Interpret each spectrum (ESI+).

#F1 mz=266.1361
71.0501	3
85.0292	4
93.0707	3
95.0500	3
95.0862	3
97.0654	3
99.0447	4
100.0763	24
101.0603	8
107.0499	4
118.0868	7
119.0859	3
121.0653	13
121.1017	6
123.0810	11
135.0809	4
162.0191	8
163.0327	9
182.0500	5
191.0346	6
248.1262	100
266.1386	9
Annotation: Tentative composition C12H21NNaO4+. This ion alone may not settle the call. Retention time: 10.4 min.
Peak formulas, by exact mass: m/z 100.0763 C5H10NO+; m/z 101.0603 C5H9O2+; m/z 118.0868 C5H12NO2+; m/z 121.0653 C8H9O+; m/z 121.1017 C9H13+; m/z 123.0810 C8H11O+; m/z 248.1262 C12H19NNaO3+ loss of H2O; m/z 266.1386 C12H21NNaO4+ precursor

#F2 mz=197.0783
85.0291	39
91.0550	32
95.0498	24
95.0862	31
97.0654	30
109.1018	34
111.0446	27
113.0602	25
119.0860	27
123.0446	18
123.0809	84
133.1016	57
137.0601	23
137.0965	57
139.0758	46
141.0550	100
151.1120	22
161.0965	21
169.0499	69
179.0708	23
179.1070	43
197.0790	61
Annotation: Ion C8H14NaO4+, likely [M+Na]+ of C8H14O4; structure open. Retention time: 10.4 min.
Peak formulas, by exact mass: m/z 85.0291 C4H5O2+; m/z 91.0550 C7H7+; m/z 95.0498 C6H7O+; m/z 95.0862 C7H11+; m/z 97.0654 C6H9O+; m/z 111.0446 C6H7O2+ loss of C2H7NaO2; m/z 113.0602 C6H9O2+ loss of C2H5NaO2; m/z 123.0446 C7H7O2+ loss of CH7NaO2; m/z 123.0809 C8H11O+ loss of H3NaO3; m/z 137.0601 C8H9O2+ loss of H5NaO2; m/z 139.0758 C8H11O2+ loss of H3NaO2; m/z 141.0550 C7H9O3+ loss of CH5NaO; m/z 197.0790 C8H14NaO4+ precursor

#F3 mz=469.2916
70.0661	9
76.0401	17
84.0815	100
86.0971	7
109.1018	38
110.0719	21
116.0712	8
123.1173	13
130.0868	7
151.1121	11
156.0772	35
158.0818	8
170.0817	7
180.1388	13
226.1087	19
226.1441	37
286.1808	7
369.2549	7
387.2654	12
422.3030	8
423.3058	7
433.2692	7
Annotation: Small ions: 156.0772 C6H10N3O2+, 123.1173 C9H15+, 116.0712 C5H10NO2+, 109.1018 C8H13+, 86.0971 C5H12N+, 84.0815 C5H10N+, 76.0401 C2H6NO2+, 70.0661 C4H8N+. Possible markers: 84.0815 (lysine or pipecolate immonium). No confident formula. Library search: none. Retention time: 10.4 min.

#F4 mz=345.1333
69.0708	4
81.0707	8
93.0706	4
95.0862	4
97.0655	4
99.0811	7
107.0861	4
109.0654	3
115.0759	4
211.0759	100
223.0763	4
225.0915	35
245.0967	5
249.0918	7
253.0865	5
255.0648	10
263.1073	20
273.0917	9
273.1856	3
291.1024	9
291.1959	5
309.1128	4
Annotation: Ion C19H21O6+, likely [M+H]+ of C19H20O6; structure open. Retention time: 10.4 min.
Chance of each structure for C19H20O6 [M+H]+: carpinontriol B, O=C1CCc2ccc(O)c(c2)-c2cc(ccc2O)CC(O)C(O)C1O, p=0.09; O=C1CC(O)Cc2ccc(O)c(c2)-c2cc(ccc2O)CC(O)C1O, p=0.05; Carpinontriol A, O=C1CC(O)C(O)Cc2ccc(O)c(c2)-c2cc(ccc2O)CC1O, p=0.04; not listed, p=0.82
Peak formulas, by exact mass: m/z 81.0707 C6H9+; m/z 97.0655 C6H9O+; m/z 99.0811 C6H11O+; m/z 115.0759 C6H11O2+; m/z 211.0759 C14H11O2+; m/z 225.0915 C15H13O2+; m/z 245.0967 C18H13O+; m/z 249.0918 C17H13O2+ loss of C2H8O4; m/z 253.0865 C16H13O3+ loss of C3H8O3; m/z 263.1073 C18H15O2+ loss of CH6O4; m/z 273.0917 C19H13O2+ loss of H8O4; m/z 291.1024 C19H15O3+ loss of 3 H2O

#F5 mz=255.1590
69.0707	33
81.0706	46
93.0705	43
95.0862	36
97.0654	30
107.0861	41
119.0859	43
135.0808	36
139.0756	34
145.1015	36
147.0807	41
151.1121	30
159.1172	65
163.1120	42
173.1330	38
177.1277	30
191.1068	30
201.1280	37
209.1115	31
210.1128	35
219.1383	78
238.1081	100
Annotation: Ion C14H23O4+, likely [M+H]+ of C14H22O4; structure open. Retention time: 10.4 min.
Peak formulas, by exact mass: m/z 69.0707 C5H9+; m/z 81.0706 C6H9+; m/z 93.0705 C7H9+; m/z 95.0862 C7H11+; m/z 97.0654 C6H9O+; m/z 107.0861 C8H11+; m/z 119.0859 C9H11+; m/z 135.0808 C9H11O+; m/z 139.0756 C8H11O2+; m/z 145.1015 C11H13+; m/z 151.1121 C10H15O+; m/z 159.1172 C12H15+ loss of C2H8O4; m/z 163.1120 C11H15O+ loss of C3H8O3; m/z 173.1330 C13H17+ loss of CH6O4; m/z 177.1277 C12H17O+ loss of C2H6O3; m/z 191.1068 C12H15O2+ loss of C2H8O2; m/z 201.1280 C14H17O+ loss of 3 H2O; m/z 219.1383 C14H19O2+ loss of 2 H2O

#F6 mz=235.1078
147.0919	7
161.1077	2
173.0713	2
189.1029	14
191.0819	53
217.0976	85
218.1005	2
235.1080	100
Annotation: Tentatively 4-(2-hydroxyethyl)-6,7-dimethyl-1H-quinoxaline-2,3-dione, Cc1cc2[nH]c(=O)c(=O)n(CCO)c2cc1C (C12H14N2O3, [M+H]+). Retention time: 10.5 min.
Chance of each structure for C12H14N2O3 [M+H]+: 4-(2-hydroxyethyl)-6,7-dimethyl-1H-quinoxaline-2,3-dione, Cc1cc2[nH]c(=O)c(=O)n(CCO)c2cc1C, p=0.56; not listed, p=0.44
Peak formulas, by exact mass: m/z 147.0919 C9H11N2+ loss of C3H4O3; m/z 189.1029 C11H13N2O+ loss of CH2O2; m/z 191.0819 C10H11N2O2+ loss of C2H4O; m/z 217.0976 C12H13N2O2+ loss of H2O; m/z 235.1080 C12H15N2O3+ precursor

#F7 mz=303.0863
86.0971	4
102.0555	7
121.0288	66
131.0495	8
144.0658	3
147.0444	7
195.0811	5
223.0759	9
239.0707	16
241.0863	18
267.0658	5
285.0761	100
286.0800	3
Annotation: Ion C16H15O6+, likely [M+H]+ of C16H14O6; structure open. Retention time: 10.5 min.
Peak formulas, by exact mass: m/z 121.0288 C7H5O2+; m/z 131.0495 C9H7O+; m/z 147.0444 C9H7O2+; m/z 195.0811 C14H11O+; m/z 223.0759 C15H11O2+ loss of CH4O4; m/z 239.0707 C15H11O3+ loss of CH2O2 + H2O; m/z 241.0863 C15H13O3+ loss of CH2O3; m/z 267.0658 C16H11O4+ loss of 2 H2O; m/z 285.0761 C16H13O5+ loss of H2O

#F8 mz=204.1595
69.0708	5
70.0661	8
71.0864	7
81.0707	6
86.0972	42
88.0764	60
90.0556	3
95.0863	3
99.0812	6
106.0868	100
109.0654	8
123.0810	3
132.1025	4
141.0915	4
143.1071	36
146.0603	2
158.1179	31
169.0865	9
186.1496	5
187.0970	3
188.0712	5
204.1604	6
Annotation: Likely N,N-bis(2-hydroxyethyl)hexanamide, CCCCCC(=O)N(CCO)CCO (C10H21NO3, [M+H]+). Likely class: Fatty Acyls. Retention time: 10.5 min.
Chance of each structure for C10H21NO3 [M+H]+: N,N-bis(2-hydroxyethyl)hexanamide, CCCCCC(=O)N(CCO)CCO, p=0.74; not listed, p=0.26
Peak formulas, by exact mass: m/z 69.0708 C5H9+; m/z 70.0661 C4H8N+; m/z 71.0864 C5H11+; m/z 81.0707 C6H9+; m/z 86.0972 C5H12N+; m/z 88.0764 C4H10NO+; m/z 99.0812 C6H11O+; m/z 106.0868 C4H12NO2+ loss of C6H10O; m/z 109.0654 C7H9O+ loss of C3H13NO2; m/z 141.0915 C8H13O2+ loss of C2H9NO; m/z 143.1071 C8H15O2+ loss of C2H7NO; m/z 158.1179 C8H16NO2+ loss of C2H6O; m/z 186.1496 C10H20NO2+ loss of H2O; m/z 204.1604 C10H22NO3+ precursor

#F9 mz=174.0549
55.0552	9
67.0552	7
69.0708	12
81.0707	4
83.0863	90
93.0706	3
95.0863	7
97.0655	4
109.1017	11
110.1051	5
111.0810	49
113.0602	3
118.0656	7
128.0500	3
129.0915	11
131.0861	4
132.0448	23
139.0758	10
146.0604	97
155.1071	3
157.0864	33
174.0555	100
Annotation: Tentative composition C10H8NO2+. The call may need more than this one scan. Retention time: 10.5 min.

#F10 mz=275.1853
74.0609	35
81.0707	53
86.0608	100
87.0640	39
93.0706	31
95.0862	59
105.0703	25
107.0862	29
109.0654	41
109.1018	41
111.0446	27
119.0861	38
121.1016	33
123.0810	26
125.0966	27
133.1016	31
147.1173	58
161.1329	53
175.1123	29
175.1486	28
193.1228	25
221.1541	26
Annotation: Precursor loses 3 H2O to 221.1541. Small ions: 119.0861 C9H11+, 109.1018 C8H13+, 107.0862 C8H11+, 95.0862 C7H11+, 93.0706 C7H9+, 86.0608 C4H8NO+, 81.0707 C6H9+, 74.0609 C3H8NO+. No confident formula. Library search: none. Retention time: 10.5 min.

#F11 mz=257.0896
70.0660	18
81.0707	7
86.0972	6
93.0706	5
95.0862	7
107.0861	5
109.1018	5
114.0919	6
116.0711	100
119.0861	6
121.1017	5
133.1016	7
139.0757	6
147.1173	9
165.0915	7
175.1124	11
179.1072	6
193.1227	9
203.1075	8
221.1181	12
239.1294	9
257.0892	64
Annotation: Precursor loses C2H8NO4P to 116.0711. Small ions: 133.1016 C10H13+, 121.1017 C9H13+, 119.0861 C9H11+, 116.0711 C5H10NO2+, 114.0919 C6H12NO+, 109.1018 C8H13+, 107.0861 C8H11+, 95.0862 C7H11+, 93.0706 C7H9+, 86.0972 C5H12N+, 81.0707 C6H9+, 70.0660 C4H8N+. Possible markers: 70.0660 (proline immonium). No confident formula. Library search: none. Retention time: 10.5 min.

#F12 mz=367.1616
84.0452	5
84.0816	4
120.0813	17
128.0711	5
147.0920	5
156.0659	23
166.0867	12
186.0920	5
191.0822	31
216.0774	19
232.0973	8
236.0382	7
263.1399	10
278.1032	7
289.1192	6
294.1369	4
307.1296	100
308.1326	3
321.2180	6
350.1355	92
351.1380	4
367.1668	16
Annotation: Ion C16H23N4O6+, likely [M+NH4]+ of C16H19N3O6; structure open. Retention time: 10.5 min.
Peak formulas, by exact mass: m/z 84.0452 C4H6NO+; m/z 120.0813 C8H10N+; m/z 128.0711 C6H10NO2+; m/z 147.0920 C9H11N2+; m/z 156.0659 C7H10NO3+; m/z 166.0867 C9H12NO2+; m/z 186.0920 C12H12NO+; m/z 191.0822 C10H11N2O2+; m/z 216.0774 C11H10N3O2+; m/z 232.0973 C13H14NO3+; m/z 263.1399 C14H19N2O3+; m/z 278.1032 C14H16NO5+ loss of C2H7N3O; m/z 289.1192 C15H17N2O4+ loss of CH6N2O2; m/z 307.1296 C15H19N2O5+ loss of CH4N2O; m/z 350.1355 C16H20N3O6+ loss of NH3; m/z 367.1668 C16H23N4O6+ precursor

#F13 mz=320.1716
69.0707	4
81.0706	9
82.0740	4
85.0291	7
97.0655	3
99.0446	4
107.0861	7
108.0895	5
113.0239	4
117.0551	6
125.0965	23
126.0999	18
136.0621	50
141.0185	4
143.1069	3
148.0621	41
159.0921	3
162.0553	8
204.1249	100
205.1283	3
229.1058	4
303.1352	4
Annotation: Ion C15H22N5O3+, likely [M+H]+ of C15H21N5O3; structure open. Retention time: 10.5 min.
Chance of each structure for C15H21N5O3 [M+H]+: CC(C)=CCNc1ncnc2c1ncn2C1CC(O)C(CO)O1, p=0.30; 5  -Deoxy-deoxyzeatin riboside, CC(C)=CCNc1ncnc2c1ncn2C1OC(C)C(O)C1O, p=0.04; not listed, p=0.66
Peak formulas, by exact mass: m/z 81.0706 C6H9+; m/z 85.0291 C4H5O2+; m/z 107.0861 C8H11+; m/z 117.0551 C5H9O3+; m/z 125.0965 C8H13O+; m/z 136.0621 C5H6N5+; m/z 148.0621 C6H6N5+; m/z 162.0553 C9H8NO2+; m/z 204.1249 C10H14N5+

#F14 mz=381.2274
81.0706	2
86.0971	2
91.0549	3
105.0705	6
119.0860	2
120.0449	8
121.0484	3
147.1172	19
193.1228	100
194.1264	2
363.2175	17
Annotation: Precursor loses H2O to 363.2175. Small ions: 147.1172 C11H15+, 105.0705 C8H9+. No confident formula. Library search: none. Retention time: 10.6 min.

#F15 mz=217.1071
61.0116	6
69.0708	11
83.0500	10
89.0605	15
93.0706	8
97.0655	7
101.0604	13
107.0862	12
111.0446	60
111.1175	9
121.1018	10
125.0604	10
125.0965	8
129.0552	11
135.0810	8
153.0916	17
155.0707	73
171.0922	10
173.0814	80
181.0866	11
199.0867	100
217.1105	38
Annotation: Ion C10H17O5+, likely [M+H]+ of C10H16O5; structure open. This scan alone may not settle the call. Retention time: 10.6 min.
Peak formulas, by exact mass: m/z 69.0708 C5H9+; m/z 83.0500 C5H7O+; m/z 89.0605 C4H9O2+; m/z 93.0706 C7H9+; m/z 97.0655 C6H9O+; m/z 101.0604 C5H9O2+; m/z 107.0862 C8H11+; m/z 111.0446 C6H7O2+; m/z 111.1175 C8H15+; m/z 121.1018 C9H13+ loss of CH4O5; m/z 125.0604 C7H9O2+ loss of C3H8O3; m/z 125.0965 C8H13O+ loss of C2H4O4; m/z 129.0552 C6H9O3+ loss of C4H8O2; m/z 135.0810 C9H11O+ loss of CH6O4; m/z 153.0916 C9H13O2+ loss of CH2O2 + H2O; m/z 155.0707 C8H11O3+ loss of C2H6O2; m/z 173.0814 C8H13O4+ loss of C2H4O; m/z 181.0866 C10H13O3+ loss of 2 H2O; m/z 217.1105 C10H17O5+ precursor

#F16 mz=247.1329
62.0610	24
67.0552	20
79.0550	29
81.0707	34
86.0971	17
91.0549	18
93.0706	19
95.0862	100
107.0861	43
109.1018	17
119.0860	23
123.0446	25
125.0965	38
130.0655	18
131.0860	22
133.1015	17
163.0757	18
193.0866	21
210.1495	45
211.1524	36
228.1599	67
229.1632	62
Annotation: Small ions: 133.1015 C10H13+, 131.0860 C10H11+, 119.0860 C9H11+, 109.1018 C8H13+, 107.0861 C8H11+, 95.0862 C7H11+, 93.0706 C7H9+, 91.0549 C7H7+, 86.0971 C5H12N+, 81.0707 C6H9+, 79.0550 C6H7+, 67.0552 C5H7+, 62.0610 C2H8NO+. Possible markers: 91.0549 (benzyl or tropylium), 86.0971 (leucine or isoleucine immonium). No confident formula. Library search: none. Retention time: 10.6 min.

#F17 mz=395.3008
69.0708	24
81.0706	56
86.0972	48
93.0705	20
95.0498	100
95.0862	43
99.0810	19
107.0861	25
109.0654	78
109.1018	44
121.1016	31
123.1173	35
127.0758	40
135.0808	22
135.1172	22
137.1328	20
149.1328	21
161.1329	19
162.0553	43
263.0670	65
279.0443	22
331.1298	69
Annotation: Small ions: 161.1329 C12H17+, 149.1328 C11H17+, 137.1328 C10H17+, 135.1172 C10H15+, 123.1173 C9H15+, 121.1016 C9H13+, 109.1018 C8H13+, 109.0654 C7H9O+, 107.0861 C8H11+, 99.0810 C6H11O+, 95.0862 C7H11+, 95.0498 C6H7O+, 93.0705 C7H9+, 86.0972 C5H12N+, 81.0706 C6H9+, 69.0708 C5H9+. Possible markers: 86.0972 (leucine or isoleucine immonium). No confident formula. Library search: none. Retention time: 10.6 min.

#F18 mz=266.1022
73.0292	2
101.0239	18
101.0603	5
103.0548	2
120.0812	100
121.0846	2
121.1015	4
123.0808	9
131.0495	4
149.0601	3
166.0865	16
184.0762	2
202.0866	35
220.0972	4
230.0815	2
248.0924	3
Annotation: Tentatively N-succinyl-phenylalanine, O=C(O)CCC(=O)NC(Cc1ccccc1)C(=O)O (C13H15NO5, [M+H]+). Likely class: Carboxylic acids and derivatives. Retention time: 10.6 min.
Chance of each structure for C13H15NO5 [M+H]+: N-succinyl-phenylalanine, O=C(O)CCC(=O)NC(Cc1ccccc1)C(=O)O, p=0.64; not listed, p=0.36
Peak formulas, by exact mass: m/z 101.0239 C4H5O3+; m/z 101.0603 C5H9O2+; m/z 120.0812 C8H10N+; m/z 121.1015 C9H13+; m/z 123.0808 C8H11O+; m/z 131.0495 C9H7O+; m/z 166.0865 C9H12NO2+; m/z 202.0866 C12H12NO2+ loss of CH2O2 + H2O

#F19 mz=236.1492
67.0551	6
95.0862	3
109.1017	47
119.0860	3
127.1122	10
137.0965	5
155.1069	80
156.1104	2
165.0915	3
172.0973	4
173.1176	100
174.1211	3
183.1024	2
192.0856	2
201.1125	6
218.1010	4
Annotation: Tentatively 2-Hydroxydecanedioic acid, O=C(O)CCCCCCCC(O)C(=O)O (C10H18O5, [M+NH4]+). Retention time: 10.6 min.
Chance of each structure for C10H18O5 [M+NH4]+: 2-Hydroxydecanedioic acid, O=C(O)CCCCCCCC(O)C(=O)O, p=0.53; not listed, p=0.47
Peak formulas, by exact mass: m/z 67.0551 C5H7+; m/z 109.1017 C8H13+; m/z 127.1122 C8H15O+; m/z 137.0965 C9H13O+ loss of CH9NO4; m/z 155.1069 C9H15O2+ loss of CH7NO3; m/z 173.1176 C9H17O3+ loss of CH5NO2; m/z 201.1125 C10H17O4+ loss of H2O + NH3

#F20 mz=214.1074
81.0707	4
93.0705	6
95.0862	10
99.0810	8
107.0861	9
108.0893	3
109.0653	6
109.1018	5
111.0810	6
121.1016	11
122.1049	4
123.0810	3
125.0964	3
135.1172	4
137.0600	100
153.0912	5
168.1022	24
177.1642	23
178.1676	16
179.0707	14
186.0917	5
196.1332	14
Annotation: Ion formula C10H16NO4+; adduct and structure open. This scan alone may not settle the call. Retention time: 10.6 min.
Peak formulas, by exact mass: m/z 81.0707 C6H9+; m/z 93.0705 C7H9+; m/z 95.0862 C7H11+; m/z 99.0810 C6H11O+; m/z 107.0861 C8H11+; m/z 109.0653 C7H9O+; m/z 109.1018 C8H13+; m/z 111.0810 C7H11O+; m/z 121.1016 C9H13+ loss of CH3NO4; m/z 137.0600 C8H9O2+ loss of C2H7NO2; m/z 153.0912 C9H13O2+ loss of CH3NO2; m/z 168.1022 C9H14NO2+ loss of CH2O2; m/z 179.0707 C10H11O3+ loss of H2O + NH3

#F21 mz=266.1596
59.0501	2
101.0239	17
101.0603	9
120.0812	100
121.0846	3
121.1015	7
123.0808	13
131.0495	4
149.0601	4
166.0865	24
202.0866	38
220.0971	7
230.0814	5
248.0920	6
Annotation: Small ions: 121.1015 C9H13+, 120.0812 C8H10N+, 101.0603 C5H9O2+. Possible markers: 120.0812 (phenylalanine immonium). No confident formula. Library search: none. Retention time: 10.6 min.

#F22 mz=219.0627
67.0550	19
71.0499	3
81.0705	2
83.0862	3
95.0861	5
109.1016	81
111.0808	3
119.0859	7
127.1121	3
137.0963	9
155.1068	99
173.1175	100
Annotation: Tentative composition C10H12NaO4+. This ion alone may not settle the call. Some main peaks are unassigned, so the spectrum may be mixed. Retention time: 10.6 min.

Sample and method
Source: Mus musculus
Instrument: Q-Exactive
Study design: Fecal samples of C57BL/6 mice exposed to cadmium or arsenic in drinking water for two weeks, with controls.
Method: nanoLC Q-Exactive positive DDA
Strain: C57BL/6
Medium: drinking water
Material: feces
Time: 2 weeks exposure
Dataset: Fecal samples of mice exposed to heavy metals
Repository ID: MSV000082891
